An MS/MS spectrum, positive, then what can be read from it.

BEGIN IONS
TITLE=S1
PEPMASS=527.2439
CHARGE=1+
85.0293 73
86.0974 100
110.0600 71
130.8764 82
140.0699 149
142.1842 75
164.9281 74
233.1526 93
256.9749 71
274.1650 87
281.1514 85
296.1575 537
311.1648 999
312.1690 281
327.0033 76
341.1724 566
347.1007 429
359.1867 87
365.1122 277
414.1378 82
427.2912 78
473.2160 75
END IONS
Small ions: 86.0974 C5H12N+, 85.0293 C4H5O2+. Formula: undetermined. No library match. Observed at 0.8 min.

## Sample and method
Sample origin: Zea mays with Bacillus subtilis
Mass spectrometer: Q-Exactive
Preparation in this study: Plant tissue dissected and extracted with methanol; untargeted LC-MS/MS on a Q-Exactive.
Extract: methanol
Material: corn plant tissue
Treatment: Bacillus subtilis inoculation
Project: Corn-Bacillus Interaction V
MassIVE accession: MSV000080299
